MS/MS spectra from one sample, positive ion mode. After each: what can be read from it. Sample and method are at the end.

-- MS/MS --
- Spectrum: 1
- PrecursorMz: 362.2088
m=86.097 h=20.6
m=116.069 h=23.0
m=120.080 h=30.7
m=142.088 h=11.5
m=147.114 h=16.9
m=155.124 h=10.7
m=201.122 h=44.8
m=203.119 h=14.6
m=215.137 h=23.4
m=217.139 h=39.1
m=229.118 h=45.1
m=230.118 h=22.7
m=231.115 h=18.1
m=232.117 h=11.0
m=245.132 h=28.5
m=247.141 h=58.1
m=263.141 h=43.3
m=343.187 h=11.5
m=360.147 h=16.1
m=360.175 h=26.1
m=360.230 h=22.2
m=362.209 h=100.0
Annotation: Best ion formula, uncertain: C19H28N3O4+. A better scan would help confirm this. Retention 2.1 min.

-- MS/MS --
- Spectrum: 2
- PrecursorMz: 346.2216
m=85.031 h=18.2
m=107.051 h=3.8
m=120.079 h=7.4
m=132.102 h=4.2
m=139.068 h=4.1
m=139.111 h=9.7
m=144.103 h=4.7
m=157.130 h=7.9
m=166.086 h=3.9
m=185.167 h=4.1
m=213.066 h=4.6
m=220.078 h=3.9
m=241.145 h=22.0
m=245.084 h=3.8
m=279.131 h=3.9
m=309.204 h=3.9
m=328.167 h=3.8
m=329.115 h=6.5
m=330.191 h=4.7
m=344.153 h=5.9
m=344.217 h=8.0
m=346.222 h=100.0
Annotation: Small ions: 132.102 C6H14NO2+. Retention 2.5 min.

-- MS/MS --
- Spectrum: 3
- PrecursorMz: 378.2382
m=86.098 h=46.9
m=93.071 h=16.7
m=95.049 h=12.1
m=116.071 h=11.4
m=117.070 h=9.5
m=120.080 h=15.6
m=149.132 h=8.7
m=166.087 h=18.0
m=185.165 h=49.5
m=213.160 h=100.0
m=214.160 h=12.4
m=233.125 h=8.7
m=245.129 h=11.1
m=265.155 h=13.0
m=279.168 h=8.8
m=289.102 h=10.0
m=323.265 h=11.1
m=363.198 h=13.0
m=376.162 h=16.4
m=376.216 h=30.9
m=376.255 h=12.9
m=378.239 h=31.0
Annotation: Best ion formula, uncertain: C20H32N3O4+. Retention 2.5 min.
Annotated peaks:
  m/z 95.049 C6H7O+
  m/z 116.071 C5H10NO2+
  m/z 117.070 C9H9+
  m/z 120.080 C8H10N+
  m/z 149.132 C11H17+
  m/z 166.087 C9H12NO2+
  m/z 185.165 C10H21N2O+
  m/z 213.160 C11H21N2O2+
  m/z 214.160 C15H20N+
  m/z 245.129 C14H17N2O2+
  m/z 265.155 C14H21N2O3+
  m/z 378.239 precursor
Candidates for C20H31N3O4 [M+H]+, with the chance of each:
  Val-Ile-Phe, CCC(C)C(NC(=O)C(N)C(C)C)C(=O)NC(Cc1ccccc1)C(=O)O, p=7%
  Leu-Val-Phe, CC(C)CC(N)C(=O)NC(C(=O)NC(Cc1ccccc1)C(=O)O)C(C)C, p=6%
  Ile-Val-Phe, CCC(C)C(N)C(=O)NC(C(=O)NC(Cc1ccccc1)C(=O)O)C(C)C, p=6%
  none of these, p=81%

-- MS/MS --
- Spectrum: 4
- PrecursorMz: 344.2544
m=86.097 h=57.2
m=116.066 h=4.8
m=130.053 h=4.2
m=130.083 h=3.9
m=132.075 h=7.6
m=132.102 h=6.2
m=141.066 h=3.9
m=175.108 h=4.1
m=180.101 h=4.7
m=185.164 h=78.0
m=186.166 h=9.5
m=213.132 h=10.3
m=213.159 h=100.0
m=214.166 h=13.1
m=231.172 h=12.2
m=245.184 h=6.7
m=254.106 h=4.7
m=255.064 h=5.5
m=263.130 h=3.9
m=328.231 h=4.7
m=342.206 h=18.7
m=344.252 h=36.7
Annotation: [M+H]+ of C17H33N3O4; a weak lead is Ile-Val-Leu, CCC(C)C(N)C(=O)NC(C(=O)NC(CC(C)C)C(=O)O)C(C)C or something close to it. Likely class: Polypeptides. Retention 2.3 min.
Annotated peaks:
  m/z 86.097 C5H12N+
  m/z 132.102 C6H14NO2+
  m/z 175.108 C7H15N2O3+
  m/z 180.101 C10H14NO2+
  m/z 185.164 C10H21N2O+
  m/z 213.159 C11H21N2O2+
  m/z 231.172 C14H21N3+•
  m/z 344.252 precursor

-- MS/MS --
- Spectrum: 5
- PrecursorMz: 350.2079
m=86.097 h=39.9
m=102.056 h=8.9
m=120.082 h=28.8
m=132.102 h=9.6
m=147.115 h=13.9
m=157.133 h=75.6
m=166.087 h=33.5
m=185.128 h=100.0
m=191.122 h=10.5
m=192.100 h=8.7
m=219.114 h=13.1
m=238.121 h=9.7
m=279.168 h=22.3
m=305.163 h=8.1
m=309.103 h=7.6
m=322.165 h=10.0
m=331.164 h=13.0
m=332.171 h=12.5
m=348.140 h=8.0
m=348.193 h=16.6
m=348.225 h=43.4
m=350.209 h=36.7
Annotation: Ion C18H28N3O4+, likely [M+H]+ of C18H27N3O4; structure open. Retention 2.5 min.

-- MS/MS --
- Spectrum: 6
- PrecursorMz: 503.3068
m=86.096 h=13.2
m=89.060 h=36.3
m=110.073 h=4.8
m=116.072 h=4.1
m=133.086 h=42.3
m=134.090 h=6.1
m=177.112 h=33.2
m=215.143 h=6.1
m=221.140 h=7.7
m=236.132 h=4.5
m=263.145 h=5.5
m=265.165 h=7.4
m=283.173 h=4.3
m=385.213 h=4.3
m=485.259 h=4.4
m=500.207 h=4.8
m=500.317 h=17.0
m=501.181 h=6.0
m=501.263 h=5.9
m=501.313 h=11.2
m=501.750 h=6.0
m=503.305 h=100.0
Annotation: Small ions: 133.086 C6H13O3+, 89.060 C4H9O2+, 86.096 C5H12N+. Commonly read as 133.086 (polyethylene glycol unit), 89.060 (polyethylene glycol unit), 86.096 (leucine or isoleucine immonium), though other structures fit. Retention 2.3 min.

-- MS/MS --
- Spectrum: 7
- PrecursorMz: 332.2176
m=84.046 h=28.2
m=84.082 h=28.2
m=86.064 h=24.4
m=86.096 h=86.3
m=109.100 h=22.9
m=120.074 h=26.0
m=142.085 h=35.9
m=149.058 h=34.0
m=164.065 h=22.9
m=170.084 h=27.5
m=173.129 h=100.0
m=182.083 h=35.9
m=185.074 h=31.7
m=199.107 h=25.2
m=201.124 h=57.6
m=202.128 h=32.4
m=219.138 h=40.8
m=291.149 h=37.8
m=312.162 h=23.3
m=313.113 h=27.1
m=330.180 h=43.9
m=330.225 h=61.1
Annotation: Small ions: 86.096 C5H12N+. Commonly read as 86.096 (leucine or isoleucine immonium), though other structures fit. Retention 2.2 min.

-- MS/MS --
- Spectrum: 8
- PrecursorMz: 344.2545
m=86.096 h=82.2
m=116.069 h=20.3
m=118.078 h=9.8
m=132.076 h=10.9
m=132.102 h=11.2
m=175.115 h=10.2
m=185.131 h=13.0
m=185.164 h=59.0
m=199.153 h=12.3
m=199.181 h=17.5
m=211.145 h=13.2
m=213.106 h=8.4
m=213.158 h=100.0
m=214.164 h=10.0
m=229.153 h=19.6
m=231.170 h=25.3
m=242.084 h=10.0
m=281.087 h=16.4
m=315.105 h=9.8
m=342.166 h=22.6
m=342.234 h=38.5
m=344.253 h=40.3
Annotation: Ion formula C17H34N3O4+; adduct and structure open. A better scan would help confirm this. Retention 2.2 min.

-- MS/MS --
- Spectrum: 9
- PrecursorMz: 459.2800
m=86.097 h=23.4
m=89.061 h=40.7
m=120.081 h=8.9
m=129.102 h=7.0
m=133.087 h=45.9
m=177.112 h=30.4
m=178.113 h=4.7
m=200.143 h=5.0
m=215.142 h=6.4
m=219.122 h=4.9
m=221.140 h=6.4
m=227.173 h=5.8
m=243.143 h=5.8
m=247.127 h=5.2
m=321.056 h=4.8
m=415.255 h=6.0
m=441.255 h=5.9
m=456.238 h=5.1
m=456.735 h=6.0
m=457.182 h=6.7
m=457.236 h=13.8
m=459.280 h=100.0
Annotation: Small ions: 133.087 C6H13O3+, 120.081 C8H10N+, 89.061 C4H9O2+. Commonly read as 133.087 (polyethylene glycol unit), 120.081 (phenylalanine immonium), 89.061 (polyethylene glycol unit), though other structures fit. Retention 2.1 min.

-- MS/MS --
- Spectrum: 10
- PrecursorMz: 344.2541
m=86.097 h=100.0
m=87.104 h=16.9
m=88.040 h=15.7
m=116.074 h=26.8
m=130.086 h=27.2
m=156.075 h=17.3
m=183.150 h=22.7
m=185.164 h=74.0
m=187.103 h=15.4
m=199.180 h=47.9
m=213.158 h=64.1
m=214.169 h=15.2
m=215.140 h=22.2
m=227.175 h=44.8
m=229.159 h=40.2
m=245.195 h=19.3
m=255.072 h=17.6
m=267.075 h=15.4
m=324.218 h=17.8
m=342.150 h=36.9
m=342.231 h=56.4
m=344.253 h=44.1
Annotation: Ion formula C17H34N3O4+; adduct and structure open. A better scan would help confirm this. Retention 2.2 min.

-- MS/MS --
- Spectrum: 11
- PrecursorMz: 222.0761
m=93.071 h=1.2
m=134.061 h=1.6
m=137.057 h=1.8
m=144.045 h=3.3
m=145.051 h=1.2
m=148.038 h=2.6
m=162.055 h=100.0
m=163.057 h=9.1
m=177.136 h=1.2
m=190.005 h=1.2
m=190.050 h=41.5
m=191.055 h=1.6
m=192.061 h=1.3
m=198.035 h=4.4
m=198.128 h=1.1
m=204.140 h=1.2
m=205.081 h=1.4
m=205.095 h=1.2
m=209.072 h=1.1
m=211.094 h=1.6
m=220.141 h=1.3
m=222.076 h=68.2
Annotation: Ion formula C11H12NO4+; adduct and structure open. A better scan would help confirm this. Retention 2.2 min.
Annotated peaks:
  m/z 162.055 C9H8NO2+ loss of C2H4O2
  m/z 190.050 C10H8NO3+ loss of CH4O
  m/z 222.076 precursor

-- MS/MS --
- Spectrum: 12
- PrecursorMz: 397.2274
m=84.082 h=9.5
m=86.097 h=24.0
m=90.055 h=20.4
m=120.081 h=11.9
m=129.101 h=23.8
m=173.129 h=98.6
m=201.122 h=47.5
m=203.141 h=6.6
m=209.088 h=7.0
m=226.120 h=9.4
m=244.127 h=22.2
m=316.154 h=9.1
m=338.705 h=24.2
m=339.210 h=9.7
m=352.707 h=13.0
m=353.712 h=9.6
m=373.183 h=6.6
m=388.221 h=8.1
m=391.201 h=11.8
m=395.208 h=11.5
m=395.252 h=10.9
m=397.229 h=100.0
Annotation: Small ions: 173.129 C8H17N2O2+, 120.081 C8H10N+, 90.055 C3H8NO2+, 86.097 C5H12N+. Commonly read as 86.097 (leucine or isoleucine immonium), though other structures fit. Retention 2.5 min.

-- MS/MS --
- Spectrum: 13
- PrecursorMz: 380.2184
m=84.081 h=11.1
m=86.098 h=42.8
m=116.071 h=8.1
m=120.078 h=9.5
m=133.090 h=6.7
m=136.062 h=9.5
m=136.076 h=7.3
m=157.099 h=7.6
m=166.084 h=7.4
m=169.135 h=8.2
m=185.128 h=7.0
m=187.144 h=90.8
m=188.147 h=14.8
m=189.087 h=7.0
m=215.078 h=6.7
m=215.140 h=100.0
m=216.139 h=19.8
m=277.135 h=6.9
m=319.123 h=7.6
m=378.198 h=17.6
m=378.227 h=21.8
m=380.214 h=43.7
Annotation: Ion C19H30N3O5+, likely [M+H]+ of C19H29N3O5; structure open. Retention 2.2 min.
Annotated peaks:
  m/z 84.081 C5H10N+
  m/z 116.071 C5H10NO2+
  m/z 136.076 C8H10NO+
  m/z 169.135 C9H17N2O+
  m/z 187.144 C9H19N2O2+
  m/z 189.087 C7H13N2O4+
  m/z 215.140 C10H19N2O3+
  m/z 216.139 C14H18NO+
  m/z 380.214 precursor
Candidates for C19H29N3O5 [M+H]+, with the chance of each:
  Thr-Ile-Phe, CCC(C)C(NC(=O)C(N)C(C)O)C(=O)NC(Cc1ccccc1)C(=O)O, p=31%
  Thr-Leu-Phe, CC(C)CC(NC(=O)C(N)C(C)O)C(=O)NC(Cc1ccccc1)C(=O)O, p=11%
  Ile-Thr-Phe, CCC(C)C(N)C(=O)NC(C(=O)NC(Cc1ccccc1)C(=O)O)C(C)O, p=4%
  none of these, p=54%

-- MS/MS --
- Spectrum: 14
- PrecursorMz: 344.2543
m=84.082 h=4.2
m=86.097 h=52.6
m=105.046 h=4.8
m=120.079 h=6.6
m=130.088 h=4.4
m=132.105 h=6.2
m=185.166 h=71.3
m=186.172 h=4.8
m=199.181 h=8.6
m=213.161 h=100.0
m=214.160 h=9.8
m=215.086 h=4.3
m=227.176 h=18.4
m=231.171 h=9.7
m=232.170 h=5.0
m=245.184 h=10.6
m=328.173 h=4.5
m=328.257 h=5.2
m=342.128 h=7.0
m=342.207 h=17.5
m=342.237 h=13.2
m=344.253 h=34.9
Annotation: [M+H]+ of C17H33N3O4; a weak lead is Ile-Val-Leu, CCC(C)C(N)C(=O)NC(C(=O)NC(CC(C)C)C(=O)O)C(C)C or something close to it. Likely class: Polypeptides. Retention 2.3 min.
Annotated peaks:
  m/z 84.082 C5H10N+
  m/z 86.097 C5H12N+
  m/z 199.181 C11H23N2O+
  m/z 213.161 C11H21N2O2+
  m/z 214.160 C15H20N+
  m/z 227.176 C12H23N2O2+
  m/z 231.171 C11H23N2O3+
  m/z 232.170 C15H22NO+
  m/z 344.253 precursor

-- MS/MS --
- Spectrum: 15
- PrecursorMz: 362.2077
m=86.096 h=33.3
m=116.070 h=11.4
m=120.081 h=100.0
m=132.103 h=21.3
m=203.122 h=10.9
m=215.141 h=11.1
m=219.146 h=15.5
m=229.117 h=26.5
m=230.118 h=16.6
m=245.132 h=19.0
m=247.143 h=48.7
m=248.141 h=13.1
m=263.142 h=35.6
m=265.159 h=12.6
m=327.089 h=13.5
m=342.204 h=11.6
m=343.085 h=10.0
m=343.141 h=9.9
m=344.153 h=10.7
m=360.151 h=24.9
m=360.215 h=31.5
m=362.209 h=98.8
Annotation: Best ion formula, uncertain: C19H28N3O4+. Retention 2.1 min.
Annotated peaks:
  m/z 86.096 C5H12N+
  m/z 116.070 C5H10NO2+
  m/z 120.081 C8H10N+
  m/z 132.103 C6H14NO2+
  m/z 215.141 C13H17N3+•
  m/z 230.118 C14H16NO2+
  m/z 247.143 C14H19N2O2+
  m/z 248.141 C15H20O3+•
  m/z 263.142 C17H17N3+•
  m/z 265.159 C17H19N3+•
  m/z 362.209 precursor
Candidates, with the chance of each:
  Val-Phe-Pro, CC(C)C(N)C(=O)NC(Cc1ccccc1)C(=O)N1CCCC1C(=O)O as [M+H]+, p=19%
  Phe-Thr-Leu, CC(C)CC(NC(=O)C(NC(=O)C(N)Cc1ccccc1)C(C)O)C(=O)O as [M+H-H2O]+, p=4%
  none of these, p=77%

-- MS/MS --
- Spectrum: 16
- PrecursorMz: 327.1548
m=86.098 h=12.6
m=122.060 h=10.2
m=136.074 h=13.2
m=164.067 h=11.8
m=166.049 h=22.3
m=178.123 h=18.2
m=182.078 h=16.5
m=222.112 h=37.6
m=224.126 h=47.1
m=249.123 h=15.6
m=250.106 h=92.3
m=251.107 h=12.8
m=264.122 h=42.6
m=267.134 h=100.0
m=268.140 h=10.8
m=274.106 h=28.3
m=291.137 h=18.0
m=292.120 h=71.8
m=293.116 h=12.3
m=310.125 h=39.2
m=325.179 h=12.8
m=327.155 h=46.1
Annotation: Ion formula C15H23N2O6+; adduct and structure open. A better scan would help confirm this. Retention 2.3 min.

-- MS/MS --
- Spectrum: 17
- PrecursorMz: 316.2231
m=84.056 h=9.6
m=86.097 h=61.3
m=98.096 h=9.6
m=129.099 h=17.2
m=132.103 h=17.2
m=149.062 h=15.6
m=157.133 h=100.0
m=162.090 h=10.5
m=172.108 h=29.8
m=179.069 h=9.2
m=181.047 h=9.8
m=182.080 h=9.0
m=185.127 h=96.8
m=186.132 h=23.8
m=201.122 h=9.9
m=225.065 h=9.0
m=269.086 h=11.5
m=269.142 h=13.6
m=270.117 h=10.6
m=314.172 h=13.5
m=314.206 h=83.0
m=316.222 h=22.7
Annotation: Ion formula C15H30N3O4+; adduct and structure open. A better scan would help confirm this. Retention 2.2 min.

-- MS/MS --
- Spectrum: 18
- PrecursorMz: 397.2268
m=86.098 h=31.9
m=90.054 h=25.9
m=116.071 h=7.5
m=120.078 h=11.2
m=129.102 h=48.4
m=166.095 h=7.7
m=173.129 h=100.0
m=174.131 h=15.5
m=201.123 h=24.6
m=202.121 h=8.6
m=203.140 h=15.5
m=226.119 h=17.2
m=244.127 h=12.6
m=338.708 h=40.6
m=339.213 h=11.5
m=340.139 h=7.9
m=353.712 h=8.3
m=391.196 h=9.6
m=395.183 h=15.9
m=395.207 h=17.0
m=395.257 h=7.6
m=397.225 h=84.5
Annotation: Small ions: 116.071 C5H10NO2+. Retention 2.5 min.

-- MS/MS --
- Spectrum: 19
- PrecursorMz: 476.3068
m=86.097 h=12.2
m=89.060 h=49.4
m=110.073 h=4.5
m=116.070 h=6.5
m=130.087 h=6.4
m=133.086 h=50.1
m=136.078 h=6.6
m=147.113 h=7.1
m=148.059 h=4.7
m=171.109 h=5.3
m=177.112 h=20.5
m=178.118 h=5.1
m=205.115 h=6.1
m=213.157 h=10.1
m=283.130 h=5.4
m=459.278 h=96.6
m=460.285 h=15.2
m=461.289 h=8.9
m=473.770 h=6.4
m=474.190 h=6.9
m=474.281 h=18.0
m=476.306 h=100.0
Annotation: Best ion formula, uncertain: C20H46NO11+. Retention 2.1 min.

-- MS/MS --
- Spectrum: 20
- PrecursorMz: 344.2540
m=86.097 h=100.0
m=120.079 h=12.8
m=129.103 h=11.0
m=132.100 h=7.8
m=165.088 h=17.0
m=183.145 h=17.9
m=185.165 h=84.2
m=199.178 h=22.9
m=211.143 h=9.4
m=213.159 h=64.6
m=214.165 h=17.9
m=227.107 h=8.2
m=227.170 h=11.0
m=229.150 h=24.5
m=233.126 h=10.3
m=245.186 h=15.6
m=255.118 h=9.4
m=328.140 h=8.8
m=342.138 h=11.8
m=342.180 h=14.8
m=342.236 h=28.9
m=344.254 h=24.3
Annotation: Ion C17H34N3O4+, likely [M+H]+ of C17H33N3O4; structure open. Likely class: Polypeptides. A better scan would help confirm this. Retention 2.2 min.
Annotated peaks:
  m/z 86.097 C5H12N+
  m/z 129.103 C6H13N2O+
  m/z 185.165 C10H21N2O+
  m/z 213.159 C11H21N2O2+
  m/z 245.186 C12H25N2O3+ loss of C5H9NO
  m/z 344.254 precursor

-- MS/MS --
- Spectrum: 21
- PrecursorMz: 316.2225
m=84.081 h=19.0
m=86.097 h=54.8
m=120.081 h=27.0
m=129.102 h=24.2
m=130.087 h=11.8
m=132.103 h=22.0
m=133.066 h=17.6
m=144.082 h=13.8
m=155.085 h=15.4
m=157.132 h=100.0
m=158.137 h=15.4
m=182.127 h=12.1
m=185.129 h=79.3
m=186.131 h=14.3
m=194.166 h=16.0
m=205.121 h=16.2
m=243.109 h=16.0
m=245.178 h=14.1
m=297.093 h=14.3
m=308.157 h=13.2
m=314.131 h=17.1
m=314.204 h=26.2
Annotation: Ion formula C15H30N3O4+; adduct and structure open. A better scan would help confirm this. Retention 2.2 min.

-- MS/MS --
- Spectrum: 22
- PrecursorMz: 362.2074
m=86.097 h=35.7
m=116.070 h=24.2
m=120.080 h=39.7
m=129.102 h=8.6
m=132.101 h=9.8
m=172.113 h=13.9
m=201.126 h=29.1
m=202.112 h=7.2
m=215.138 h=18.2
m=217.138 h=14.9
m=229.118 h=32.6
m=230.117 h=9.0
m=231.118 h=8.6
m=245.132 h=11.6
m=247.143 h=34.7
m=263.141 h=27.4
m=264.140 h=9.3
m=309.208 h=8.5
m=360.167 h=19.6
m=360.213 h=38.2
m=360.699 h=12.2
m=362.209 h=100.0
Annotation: Best ion formula, uncertain: C19H28N3O4+. Retention 2.1 min.
Annotated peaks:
  m/z 86.097 C5H12N+
  m/z 120.080 C8H10N+
  m/z 129.102 C6H13N2O+
  m/z 132.101 C6H14NO2+
  m/z 172.113 C12H14N+
  m/z 201.126 C12H15N3+•
  m/z 229.118 C10H17N2O4+
  m/z 230.117 C14H16NO2+
  m/z 231.118 C18H15+
  m/z 247.143 C14H19N2O2+
  m/z 263.141 C17H17N3+•
  m/z 362.209 precursor

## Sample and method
Organism: Mus musculus
Mass spectrometer: maXis
Study design: Untargeted metabolomics of mouse tissues (feces, cecum, small and fetal intestine, placenta, brain) in a murine model of autism. Dams were given Streptococcus or saline, and PIC or saline control treatments, and offspring and maternal samples were profiled.
Run details: treatment: Streptococcus with saline; material: cecum
Dataset: CalTech murine model autism study
Keywords: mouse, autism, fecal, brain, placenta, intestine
